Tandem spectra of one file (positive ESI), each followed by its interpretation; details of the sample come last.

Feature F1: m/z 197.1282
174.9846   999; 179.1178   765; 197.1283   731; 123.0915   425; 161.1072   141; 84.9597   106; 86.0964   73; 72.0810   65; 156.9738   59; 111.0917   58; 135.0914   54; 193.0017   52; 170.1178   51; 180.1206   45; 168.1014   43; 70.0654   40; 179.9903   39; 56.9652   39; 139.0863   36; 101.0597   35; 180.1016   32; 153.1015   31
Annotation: Likely formula C10H16N2O2 ([M+H]+, ion C10H17N2O2+). Retention 1.3 min.
Annotated peaks: 197.1283: C10H17N2O2+ (precursor); 179.1178: C10H15N2O+; 170.1178: C9H16NO2+; 168.1014: C9H14NO2+; 161.1072: C10H13N2+; 135.0914: C8H11N2+; 123.0915: C7H11N2+; 111.0917: C6H11N2+; 86.0964: C5H12N+; 72.0810: C4H10N+; 70.0654: C4H8N+

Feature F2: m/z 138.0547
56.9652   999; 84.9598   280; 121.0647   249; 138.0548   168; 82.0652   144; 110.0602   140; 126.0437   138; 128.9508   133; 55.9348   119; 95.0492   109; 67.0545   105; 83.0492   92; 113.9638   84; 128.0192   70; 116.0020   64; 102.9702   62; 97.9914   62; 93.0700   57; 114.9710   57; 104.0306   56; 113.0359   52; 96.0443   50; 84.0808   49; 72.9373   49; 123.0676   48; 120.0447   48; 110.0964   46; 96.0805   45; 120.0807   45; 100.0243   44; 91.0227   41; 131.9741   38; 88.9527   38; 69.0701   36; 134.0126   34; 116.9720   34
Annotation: Tentative composition C7H8NO2+. This scan alone may not settle the call. Some main peaks are unassigned, so the spectrum may be mixed. Retention 1.2 min.

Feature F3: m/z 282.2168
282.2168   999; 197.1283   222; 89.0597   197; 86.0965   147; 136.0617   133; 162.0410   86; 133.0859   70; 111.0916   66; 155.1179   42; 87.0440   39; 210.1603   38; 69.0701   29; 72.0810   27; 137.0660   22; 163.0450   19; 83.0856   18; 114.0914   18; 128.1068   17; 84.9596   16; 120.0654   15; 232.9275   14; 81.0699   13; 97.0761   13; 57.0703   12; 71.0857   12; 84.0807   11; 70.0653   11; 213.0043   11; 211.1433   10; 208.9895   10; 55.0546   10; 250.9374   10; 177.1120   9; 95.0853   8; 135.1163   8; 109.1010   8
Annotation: Likely formula C15H27N3O2 ([M+H]+, ion C15H28N3O2+). This scan alone may not settle the call. Retention 1.0 min.
Annotated peaks: 282.2168: C15H28N3O2+ (precursor); 211.1433: C11H19N2O2+; 210.1603: C11H20N3O+; 197.1283: C10H17N2O2+; 155.1179: C8H15N2O+; 128.1068: C7H14NO+; 114.0914: C6H12NO+; 111.0916: C6H11N2+; 97.0761: C5H9N2+; 87.0440: C4H7O2+; 86.0965: C5H12N+; 84.0807: C5H10N+; 83.0856: C6H11+; 81.0699: C6H9+; 72.0810: C4H10N+; 71.0857: C5H11+; 70.0653: C4H8N+; 69.0701: C5H9+; 57.0703: C4H9+; 55.0546: C4H7+

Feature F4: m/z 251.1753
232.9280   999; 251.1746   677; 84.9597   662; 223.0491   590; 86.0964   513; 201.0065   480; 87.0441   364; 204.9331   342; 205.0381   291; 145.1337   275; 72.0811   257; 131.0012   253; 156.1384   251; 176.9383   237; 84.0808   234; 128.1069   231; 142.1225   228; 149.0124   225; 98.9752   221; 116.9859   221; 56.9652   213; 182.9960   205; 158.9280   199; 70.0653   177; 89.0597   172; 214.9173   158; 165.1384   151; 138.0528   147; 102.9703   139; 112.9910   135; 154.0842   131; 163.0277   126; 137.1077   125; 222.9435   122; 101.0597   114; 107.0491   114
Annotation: Low-mass fragments fit 165.1384 C10H17N2+, 156.1384 C9H18NO+, 145.1337 C7H17N2O+, 142.1225 C8H16NO+, 137.1077 C8H13N2+, 128.1069 C7H14NO+, 107.0491 C7H7O+, 101.0597 C5H9O2+, 89.0597 C4H9O2+, 87.0441 C4H7O2+, 86.0964 C5H12N+, 84.0808 C5H10N+, 72.0811 C4H10N+, 70.0653 C4H8N+. Often a marker: 89.0597 (polyethylene glycol unit), 86.0964 (leucine or isoleucine immonium), 84.0808 (lysine or pipecolate immonium); isomers are possible. Retention 1.0 min.

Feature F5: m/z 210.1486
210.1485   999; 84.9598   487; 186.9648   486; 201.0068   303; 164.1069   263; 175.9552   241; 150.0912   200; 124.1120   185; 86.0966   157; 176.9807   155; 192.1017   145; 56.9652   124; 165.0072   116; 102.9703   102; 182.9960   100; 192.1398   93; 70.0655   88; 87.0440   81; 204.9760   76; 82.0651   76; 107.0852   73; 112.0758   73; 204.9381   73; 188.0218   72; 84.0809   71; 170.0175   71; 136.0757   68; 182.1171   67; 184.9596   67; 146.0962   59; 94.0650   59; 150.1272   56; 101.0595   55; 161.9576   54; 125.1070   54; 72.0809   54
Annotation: Tentative composition C12H20NO2+. Retention 1.4 min.

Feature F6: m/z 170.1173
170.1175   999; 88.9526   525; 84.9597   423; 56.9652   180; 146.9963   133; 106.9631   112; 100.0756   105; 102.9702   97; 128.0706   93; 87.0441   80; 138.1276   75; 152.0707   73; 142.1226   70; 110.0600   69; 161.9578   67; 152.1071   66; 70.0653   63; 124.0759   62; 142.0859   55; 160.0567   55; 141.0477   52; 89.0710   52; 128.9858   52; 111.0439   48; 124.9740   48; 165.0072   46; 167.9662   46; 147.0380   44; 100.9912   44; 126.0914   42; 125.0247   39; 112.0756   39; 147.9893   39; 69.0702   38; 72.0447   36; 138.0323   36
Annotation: Tentative composition C9H16NO2+. Retention 1.5 min.

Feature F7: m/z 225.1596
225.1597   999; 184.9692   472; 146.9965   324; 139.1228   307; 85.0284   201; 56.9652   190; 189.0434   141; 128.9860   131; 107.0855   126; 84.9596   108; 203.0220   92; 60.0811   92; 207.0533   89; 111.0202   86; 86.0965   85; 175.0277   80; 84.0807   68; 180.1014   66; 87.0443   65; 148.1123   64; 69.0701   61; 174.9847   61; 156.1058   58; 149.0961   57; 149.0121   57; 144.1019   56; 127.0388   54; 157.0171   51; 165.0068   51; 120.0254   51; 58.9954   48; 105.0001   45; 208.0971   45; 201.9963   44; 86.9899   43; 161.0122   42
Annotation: Composition C12H21N2O2+; not identified further. This scan alone may not settle the call. Retention 1.7 min.

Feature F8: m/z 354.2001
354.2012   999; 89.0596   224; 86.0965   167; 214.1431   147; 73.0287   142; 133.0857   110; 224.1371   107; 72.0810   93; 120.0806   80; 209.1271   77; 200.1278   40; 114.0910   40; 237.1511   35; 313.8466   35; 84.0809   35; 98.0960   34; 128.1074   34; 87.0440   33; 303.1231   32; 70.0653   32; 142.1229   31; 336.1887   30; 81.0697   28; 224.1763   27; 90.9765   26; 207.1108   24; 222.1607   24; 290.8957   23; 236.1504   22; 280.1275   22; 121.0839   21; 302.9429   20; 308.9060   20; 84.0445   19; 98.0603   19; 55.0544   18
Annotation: Neutral losses: H2O to 336.1887. Low-mass fragments fit 142.1229 C8H16NO+, 128.1074 C7H14NO+, 120.0806 C8H10N+, 114.0910 C6H12NO+, 98.0960 C6H12N+, 98.0603 C5H8NO+, 89.0596 C4H9O2+, 87.0440 C4H7O2+, 86.0965 C5H12N+, 84.0809 C5H10N+, 84.0445 C4H6NO+, 81.0697 C6H9+, 73.0287 C3H5O2+, 72.0810 C4H10N+, 70.0653 C4H8N+, 55.0544 C4H7+. Often a marker: 120.0806 (phenylalanine immonium), 89.0596 (polyethylene glycol unit), 86.0965 (leucine or isoleucine immonium); isomers are possible. Retention 1.1 min.

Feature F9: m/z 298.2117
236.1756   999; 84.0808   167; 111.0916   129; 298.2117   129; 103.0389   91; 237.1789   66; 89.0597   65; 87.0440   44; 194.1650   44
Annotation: Candidate ion formulas, none certain: C15H28N3O3+ 0.66. Top candidate: [M+H]+ of C15H27N3O3. Assuming C15H28N3O3+: fragment formulas: 236.1756 C13H22N3O+, 194.1650 C11H20N3+, 111.0916 C6H11N2+, 103.0389 C4H7O3+, 87.0440 C4H7O2+, 84.0808 C5H10N+. Retention 1.6 min.

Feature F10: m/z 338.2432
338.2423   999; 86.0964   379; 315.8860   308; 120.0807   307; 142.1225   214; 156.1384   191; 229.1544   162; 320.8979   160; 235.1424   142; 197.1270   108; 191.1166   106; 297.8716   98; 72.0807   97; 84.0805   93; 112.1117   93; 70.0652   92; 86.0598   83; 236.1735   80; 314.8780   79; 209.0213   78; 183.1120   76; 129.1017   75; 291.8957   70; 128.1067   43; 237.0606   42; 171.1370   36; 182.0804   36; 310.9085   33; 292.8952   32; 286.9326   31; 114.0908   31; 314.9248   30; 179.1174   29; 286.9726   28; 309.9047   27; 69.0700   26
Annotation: Low-mass fragments fit 156.1384 C9H18NO+, 142.1225 C8H16NO+, 129.1017 C6H13N2O+, 128.1067 C7H14NO+, 120.0807 C8H10N+, 112.1117 C7H14N+, 86.0964 C5H12N+, 86.0598 C4H8NO+, 84.0805 C5H10N+, 72.0807 C4H10N+, 70.0652 C4H8N+, 69.0700 C5H9+. Often a marker: 120.0807 (phenylalanine immonium), 86.0964 (leucine or isoleucine immonium), 84.0805 (lysine or pipecolate immonium); isomers are possible. Retention 1.1 min.

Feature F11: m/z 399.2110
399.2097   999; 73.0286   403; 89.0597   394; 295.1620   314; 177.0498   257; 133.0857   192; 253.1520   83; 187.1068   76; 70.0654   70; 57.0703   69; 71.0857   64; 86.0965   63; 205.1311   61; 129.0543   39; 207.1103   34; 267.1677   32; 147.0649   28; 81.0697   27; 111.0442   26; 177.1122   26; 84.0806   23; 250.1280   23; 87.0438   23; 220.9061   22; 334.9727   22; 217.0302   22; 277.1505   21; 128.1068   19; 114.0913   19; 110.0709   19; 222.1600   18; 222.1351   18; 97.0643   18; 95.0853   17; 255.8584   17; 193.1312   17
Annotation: Low-mass fragments fit 129.0543 C6H9O3+, 111.0442 C6H7O2+, 89.0597 C4H9O2+, 87.0438 C4H7O2+, 86.0965 C5H12N+, 84.0806 C5H10N+, 81.0697 C6H9+, 73.0286 C3H5O2+, 71.0857 C5H11+, 70.0654 C4H8N+, 57.0703 C4H9+. Often a marker: 89.0597 (polyethylene glycol unit), 86.0965 (leucine or isoleucine immonium), 70.0654 (proline immonium); isomers are possible. Retention 1.6 min.

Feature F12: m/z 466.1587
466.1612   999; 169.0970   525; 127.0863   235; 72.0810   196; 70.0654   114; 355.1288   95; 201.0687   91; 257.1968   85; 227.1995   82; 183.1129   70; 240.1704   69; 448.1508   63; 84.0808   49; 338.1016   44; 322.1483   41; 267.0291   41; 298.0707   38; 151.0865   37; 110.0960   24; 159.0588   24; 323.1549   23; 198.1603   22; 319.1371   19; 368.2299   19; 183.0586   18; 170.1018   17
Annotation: Low-mass fragments fit 169.0970 C8H13N2O2+, 151.0865 C8H11N2O+, 127.0863 C6H11N2O+, 84.0808 C5H10N+, 72.0810 C4H10N+, 70.0654 C4H8N+. Often a marker: 70.0654 (proline immonium); isomers are possible. Retention 1.5 min.

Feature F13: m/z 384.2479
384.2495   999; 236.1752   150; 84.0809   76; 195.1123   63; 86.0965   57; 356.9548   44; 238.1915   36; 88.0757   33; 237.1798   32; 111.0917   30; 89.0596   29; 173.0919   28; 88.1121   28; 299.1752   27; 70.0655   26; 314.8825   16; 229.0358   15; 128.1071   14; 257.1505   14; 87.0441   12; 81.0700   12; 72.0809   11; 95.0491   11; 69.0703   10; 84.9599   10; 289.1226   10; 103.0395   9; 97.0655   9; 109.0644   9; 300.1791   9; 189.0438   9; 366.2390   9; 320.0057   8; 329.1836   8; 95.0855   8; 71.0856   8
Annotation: Low-mass fragments fit 173.0919 C7H13N2O3+, 128.1071 C7H14NO+, 111.0917 C6H11N2+, 109.0644 C7H9O+, 103.0395 C4H7O3+, 95.0855 C7H11+, 95.0491 C6H7O+, 89.0596 C4H9O2+, 88.1121 C5H14N+, 88.0757 C4H10NO+, 87.0441 C4H7O2+, 86.0965 C5H12N+, 84.0809 C5H10N+, 81.0700 C6H9+, 72.0809 C4H10N+, 71.0856 C5H11+, 70.0655 C4H8N+, 69.0703 C5H9+. Often a marker: 89.0596 (polyethylene glycol unit), 86.0965 (leucine or isoleucine immonium), 84.0809 (lysine or pipecolate immonium); isomers are possible. Candidate ion formulas, none certain: C19H34N3O5+ 0.27. Retention 1.6 min.

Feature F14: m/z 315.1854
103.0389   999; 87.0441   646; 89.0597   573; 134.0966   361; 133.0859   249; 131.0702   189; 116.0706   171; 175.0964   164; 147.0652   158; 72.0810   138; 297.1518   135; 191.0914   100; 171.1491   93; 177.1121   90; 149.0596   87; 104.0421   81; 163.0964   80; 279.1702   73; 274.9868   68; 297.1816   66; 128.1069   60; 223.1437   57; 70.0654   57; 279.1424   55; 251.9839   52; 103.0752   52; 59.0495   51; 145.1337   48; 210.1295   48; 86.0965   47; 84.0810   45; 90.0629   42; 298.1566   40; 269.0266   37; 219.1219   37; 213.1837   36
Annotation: Low-mass fragments fit 171.1491 C9H19N2O+, 134.0966 C9H12N+, 128.1069 C7H14NO+, 116.0706 C5H10NO2+, 103.0752 C5H11O2+, 103.0389 C4H7O3+, 89.0597 C4H9O2+, 87.0441 C4H7O2+, 72.0810 C4H10N+, 70.0654 C4H8N+, 59.0495 C3H7O+. Often a marker: 89.0597 (polyethylene glycol unit); isomers are possible. Retention 0.9 min.

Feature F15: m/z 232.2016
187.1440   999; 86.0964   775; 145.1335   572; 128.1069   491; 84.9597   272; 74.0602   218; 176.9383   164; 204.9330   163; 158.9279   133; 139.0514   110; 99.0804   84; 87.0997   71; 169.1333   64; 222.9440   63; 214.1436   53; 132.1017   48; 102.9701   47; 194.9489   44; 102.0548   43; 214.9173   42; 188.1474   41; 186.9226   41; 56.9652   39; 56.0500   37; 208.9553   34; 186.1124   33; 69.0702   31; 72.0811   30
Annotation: Likely formula C11H22N2O2 ([M+NH4]+, ion C11H26N3O2+). Retention 0.7 min.
Annotated peaks: 187.1440: C9H19N2O2+; 169.1333: C9H17N2O+; 145.1335: C7H17N2O+; 132.1017: C6H14NO2+; 128.1069: C7H14NO+; 102.0548: C4H8NO2+; 99.0804: C6H11O+; 86.0964: C5H12N+; 74.0602: C3H8NO+

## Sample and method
Source: Homo sapiens
Acquired on: Q Exactive
Study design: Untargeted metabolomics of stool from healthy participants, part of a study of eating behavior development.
Method: C18 RP-UHPLC, Q Exactive, positive mode
Material: stool
Clinical group: healthy
Extract: ethanol-water (9:1)
Title: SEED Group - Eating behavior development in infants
